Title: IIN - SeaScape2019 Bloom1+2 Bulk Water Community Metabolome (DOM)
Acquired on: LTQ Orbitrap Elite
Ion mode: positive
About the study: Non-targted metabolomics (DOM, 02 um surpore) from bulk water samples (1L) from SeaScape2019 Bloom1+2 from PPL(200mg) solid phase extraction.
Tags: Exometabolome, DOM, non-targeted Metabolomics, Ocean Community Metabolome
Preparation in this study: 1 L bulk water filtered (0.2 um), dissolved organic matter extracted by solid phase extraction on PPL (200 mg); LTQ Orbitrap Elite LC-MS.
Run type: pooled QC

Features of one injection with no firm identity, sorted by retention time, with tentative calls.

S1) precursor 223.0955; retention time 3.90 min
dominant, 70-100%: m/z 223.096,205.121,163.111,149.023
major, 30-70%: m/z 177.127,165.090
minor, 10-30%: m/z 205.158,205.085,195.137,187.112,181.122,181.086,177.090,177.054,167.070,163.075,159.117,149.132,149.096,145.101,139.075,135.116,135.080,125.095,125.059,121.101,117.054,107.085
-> Ion C12H15O4+, likely [M+H]+ of C12H14O4; structure open.
Peak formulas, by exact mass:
  m/z 107.085 C8H11+
  m/z 117.054 C5H9O3+
  m/z 121.101 C9H13+
  m/z 125.059 C7H9O2+ loss of C5H6O2
  m/z 125.095 C8H13O+ loss of C4H2O3
  m/z 135.080 C9H11O+ loss of C3H4O3
  m/z 135.116 C10H15+ loss of C2O4
  m/z 139.075 C8H11O2+ loss of C4H4O2
  m/z 145.101 C11H13+ loss of CH2O4
  m/z 149.023 C8H5O3+ loss of C4H10O
  m/z 149.096 C10H13O+ loss of C2H2O3
  m/z 163.075 C10H11O2+ loss of C2H4O2
  m/z 165.090 C10H13O2+ loss of C2H2O2
  m/z 167.070 C9H11O3+ loss of C3H4O
  m/z 177.054 C10H9O3+ loss of C2H6O
  m/z 177.090 C11H13O2+ loss of CH2O2
  m/z 181.086 C10H13O3+ loss of C2H2O
  m/z 205.085 C12H13O3+ loss of H2O
  m/z 223.096 precursor
Ranked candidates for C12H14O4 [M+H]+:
  0.11 Diethyl phthalate, CCOC(=O)c1ccccc1C(=O)OCC
  0.06 Monobutyl phthalate, CCCCOC(=O)c1ccccc1C(=O)O
  0.83 none of these

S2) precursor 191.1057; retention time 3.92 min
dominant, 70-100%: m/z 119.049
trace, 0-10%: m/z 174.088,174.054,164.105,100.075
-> Best ion formula, uncertain: C12H15O2+.
Peak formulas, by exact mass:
  m/z 119.049 C8H7O+ loss of C4H8O

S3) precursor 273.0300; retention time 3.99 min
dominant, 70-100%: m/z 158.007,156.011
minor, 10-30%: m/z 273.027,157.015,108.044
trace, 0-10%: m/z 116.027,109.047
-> Formula candidates: C13H9N2O3S+ (87% of fragment height).

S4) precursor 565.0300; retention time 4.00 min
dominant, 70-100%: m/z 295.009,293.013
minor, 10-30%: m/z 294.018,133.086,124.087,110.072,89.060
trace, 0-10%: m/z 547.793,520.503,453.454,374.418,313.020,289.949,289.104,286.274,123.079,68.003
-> Fragments with one fitting formula: 133.086 C6H13O3+, 89.060 C4H9O2+.

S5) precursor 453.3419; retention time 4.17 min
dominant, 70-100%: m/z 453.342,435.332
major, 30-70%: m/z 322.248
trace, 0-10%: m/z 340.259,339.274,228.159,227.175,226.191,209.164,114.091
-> Tentatively O=C1CCCCCNC(=O)CCCCCNC(=O)CCCCCNC(=O)CCCCCN1 or a related isomer (C24H44N4O4, [M+H]+). Class: Lactams.
Peak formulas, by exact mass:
  m/z 209.164 C12H21N2O+
  m/z 228.159 C12H22NO3+
  m/z 322.248 C18H32N3O2+
  m/z 340.259 C18H34N3O3+
  m/z 435.332 C24H43N4O3+ loss of H2O
  m/z 453.342 precursor
Ranked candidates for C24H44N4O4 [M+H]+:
  0.38 O=C1CCCCCNC(=O)CCCCCNC(=O)CCCCCNC(=O)CCCCCN1
  0.62 none of these

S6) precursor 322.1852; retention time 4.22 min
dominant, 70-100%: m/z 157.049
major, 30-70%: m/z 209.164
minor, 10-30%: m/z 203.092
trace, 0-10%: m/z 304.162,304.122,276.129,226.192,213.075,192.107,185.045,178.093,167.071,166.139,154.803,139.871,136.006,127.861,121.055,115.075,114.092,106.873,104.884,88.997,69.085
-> Best ion formula, uncertain: C14H28NO7+. The call may need more than this one scan.
Peak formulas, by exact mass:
  m/z 157.049 C7H9O4+
  m/z 203.092 C9H15O5+

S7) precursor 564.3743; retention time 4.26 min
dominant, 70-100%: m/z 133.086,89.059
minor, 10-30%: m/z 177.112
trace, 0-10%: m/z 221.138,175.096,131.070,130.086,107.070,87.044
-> Formula candidates: C28H54NO10+ (97% of fragment height). Fragments with one fitting formula: 107.070 C4H11O3+, 89.059 C4H9O2+, 87.044 C4H7O2+.

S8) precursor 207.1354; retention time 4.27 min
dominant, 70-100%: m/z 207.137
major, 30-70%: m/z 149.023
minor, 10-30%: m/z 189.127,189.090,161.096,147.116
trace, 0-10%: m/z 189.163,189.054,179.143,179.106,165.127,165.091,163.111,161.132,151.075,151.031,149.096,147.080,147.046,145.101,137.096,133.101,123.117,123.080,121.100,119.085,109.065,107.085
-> Ion formula C13H19O2+; adduct and structure open.
Peak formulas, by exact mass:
  m/z 107.085 C8H11+
  m/z 109.065 C7H9O+ loss of C6H10O
  m/z 119.085 C9H11+ loss of C4H8O2
  m/z 121.100 C9H13+ loss of C4H6O2
  m/z 123.080 C8H11O+ loss of C5H8O
  m/z 123.117 C9H15+ loss of C4H4O2
  m/z 133.101 C10H13+ loss of C3H6O2
  m/z 137.096 C9H13O+ loss of C4H6O
  m/z 145.101 C11H13+ loss of C2H6O2
  m/z 147.080 C10H11O+ loss of C3H8O
  m/z 147.116 C11H15+ loss of C2H4O2
  m/z 149.096 C10H13O+ loss of C3H6O
  m/z 151.075 C9H11O2+ loss of C4H8
  m/z 161.096 C11H13O+ loss of C2H6O
  m/z 161.132 C12H17+ loss of CH2O2
  m/z 163.111 C11H15O+ loss of C2H4O
  m/z 165.091 C10H13O2+ loss of C3H6
  m/z 165.127 C11H17O+ loss of C2H2O
  m/z 179.106 C11H15O2+ loss of C2H4
  m/z 179.143 C12H19O+ loss of CO
  m/z 189.127 C13H17O+ loss of H2O
  m/z 207.137 precursor

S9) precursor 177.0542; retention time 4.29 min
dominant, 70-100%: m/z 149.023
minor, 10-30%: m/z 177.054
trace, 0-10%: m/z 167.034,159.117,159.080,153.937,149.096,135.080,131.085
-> Best ion formula, uncertain: C10H9O3+.
Peak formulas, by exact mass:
  m/z 149.023 C8H5O3+ loss of C2H4
  m/z 177.054 precursor
Ranked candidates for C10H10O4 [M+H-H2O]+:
  0.12 Monoethyl phthalate, CCOC(=O)c1ccccc1C(=O)O
  0.88 none of these

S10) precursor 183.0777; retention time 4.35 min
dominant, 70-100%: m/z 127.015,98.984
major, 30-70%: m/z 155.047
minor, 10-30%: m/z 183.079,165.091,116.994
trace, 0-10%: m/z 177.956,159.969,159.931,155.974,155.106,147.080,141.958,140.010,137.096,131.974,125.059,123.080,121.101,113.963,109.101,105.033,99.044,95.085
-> [M+H]+ of C6H15O4P; best candidate, uncertain: Triethyl phosphate, CCOP(=O)(OCC)OCC. The call may need more than this one scan.
Peak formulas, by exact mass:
  m/z 98.984 H4O4P+ loss of C6H12
  m/z 127.015 C2H8O4P+ loss of C4H8
  m/z 155.047 C4H12O4P+ loss of C2H4
  m/z 183.079 precursor
Ranked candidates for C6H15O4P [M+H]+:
  0.51 Triethyl phosphate, CCOP(=O)(OCC)OCC
  0.49 none of these

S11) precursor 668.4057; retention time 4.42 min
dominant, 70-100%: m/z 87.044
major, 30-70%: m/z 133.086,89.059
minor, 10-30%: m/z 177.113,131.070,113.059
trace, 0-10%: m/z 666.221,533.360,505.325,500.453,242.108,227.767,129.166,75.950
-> Fragments with one fitting formula: 89.059 C4H9O2+, 87.044 C4H7O2+.

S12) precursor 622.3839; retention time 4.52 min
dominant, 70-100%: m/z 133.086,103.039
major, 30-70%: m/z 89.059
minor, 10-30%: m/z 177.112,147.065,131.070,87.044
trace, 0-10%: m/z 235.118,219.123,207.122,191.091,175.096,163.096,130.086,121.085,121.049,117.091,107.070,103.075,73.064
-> Formula candidates: C34H57NO7P+ (100% of fragment height). Fragments with one fitting formula: 107.070 C4H11O3+, 103.039 C4H7O3+, 89.059 C4H9O2+, 87.044 C4H7O2+.

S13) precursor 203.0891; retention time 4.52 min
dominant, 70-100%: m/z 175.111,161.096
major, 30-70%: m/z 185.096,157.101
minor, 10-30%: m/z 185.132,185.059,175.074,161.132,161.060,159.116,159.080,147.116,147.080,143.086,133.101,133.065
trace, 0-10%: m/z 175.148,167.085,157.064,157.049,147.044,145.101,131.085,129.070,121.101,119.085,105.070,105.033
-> Fragments with one fitting formula: 157.101 C12H13+, 145.101 C11H13+, 143.086 C11H11+, 131.085 C10H11+, 129.070 C10H9+, 119.085 C9H11+, 105.070 C8H9+.

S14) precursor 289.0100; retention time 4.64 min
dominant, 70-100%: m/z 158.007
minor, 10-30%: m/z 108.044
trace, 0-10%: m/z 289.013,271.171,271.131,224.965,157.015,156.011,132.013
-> Formula candidates: C10H10FN2O3S2+ (62% of fragment height). The first would be C10H9FN2O3S2 as [M+H]+.

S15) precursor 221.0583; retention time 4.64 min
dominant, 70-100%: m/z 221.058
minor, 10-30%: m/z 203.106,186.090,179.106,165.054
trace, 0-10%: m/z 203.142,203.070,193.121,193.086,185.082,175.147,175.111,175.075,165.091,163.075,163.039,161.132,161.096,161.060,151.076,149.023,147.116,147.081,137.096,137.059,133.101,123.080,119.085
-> Best ion formula, uncertain: C10H10ClN4+.

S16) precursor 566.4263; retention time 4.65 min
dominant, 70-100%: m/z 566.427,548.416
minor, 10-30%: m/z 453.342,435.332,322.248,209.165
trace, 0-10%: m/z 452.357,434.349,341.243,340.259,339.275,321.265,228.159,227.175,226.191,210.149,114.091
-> Ion C30H56N5O5+, likely [M+H]+ of C30H55N5O5; structure open.
Peak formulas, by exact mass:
  m/z 114.091 C6H12NO+
  m/z 209.165 C12H21N2O+
  m/z 228.159 C12H22NO3+
  m/z 322.248 C18H32N3O2+
  m/z 339.275 C18H35N4O2+
  m/z 340.259 C18H34N3O3+
  m/z 341.243 C18H33N2O4+
  m/z 435.332 C24H43N4O3+
  m/z 453.342 C24H45N4O4+
  m/z 548.416 C30H54N5O4+ loss of H2O
  m/z 566.427 precursor
Ranked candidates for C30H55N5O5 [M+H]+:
  0.35 O=C1CCCCCNC(=O)CCCCCNC(=O)CCCCCNC(=O)CCCCCNC(=O)CCCCCN1
  0.65 none of these

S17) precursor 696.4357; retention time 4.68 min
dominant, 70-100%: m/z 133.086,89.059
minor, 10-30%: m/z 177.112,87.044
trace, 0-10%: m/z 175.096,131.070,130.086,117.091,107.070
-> [M+NH4]+ of C30H62O16, probably HO-PEG15-OH, OCCOCCOCCOCCOCCOCCOCCOCCOCCOCCOCCOCCOCCOCCOCCO. Class: Organooxygen compounds.
Peak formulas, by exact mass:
  m/z 87.044 C4H7O2+
  m/z 89.059 C4H9O2+ (piece *CCOCCO)
  m/z 107.070 C4H11O3+ (piece *OCCOCCO)
  m/z 131.070 C6H11O3+
  m/z 133.086 C6H13O3+ (piece *CCOCCOCCO)
  m/z 177.112 C8H17O4+ (piece *CCOCCOCCOCCO)
Ranked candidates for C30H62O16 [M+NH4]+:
  0.89 HO-PEG15-OH, OCCOCCOCCOCCOCCOCCOCCOCCOCCOCCOCCOCCOCCOCCOCCO
  0.11 none of these

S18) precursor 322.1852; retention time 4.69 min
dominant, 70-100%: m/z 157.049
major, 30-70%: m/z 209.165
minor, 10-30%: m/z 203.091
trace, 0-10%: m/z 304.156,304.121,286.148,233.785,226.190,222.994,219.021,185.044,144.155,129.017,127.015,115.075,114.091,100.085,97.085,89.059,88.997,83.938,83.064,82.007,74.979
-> Best ion formula, uncertain: C14H28NO7+. The call may need more than this one scan.
Peak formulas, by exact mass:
  m/z 115.075 C6H11O2+
  m/z 157.049 C7H9O4+
  m/z 203.091 C9H15O5+

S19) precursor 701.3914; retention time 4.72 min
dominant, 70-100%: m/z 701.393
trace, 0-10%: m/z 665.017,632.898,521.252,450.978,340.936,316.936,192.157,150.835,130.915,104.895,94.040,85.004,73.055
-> Ion formula C30H62NaO16+; adduct and structure open. Another ion of the same compound would help confirm this.
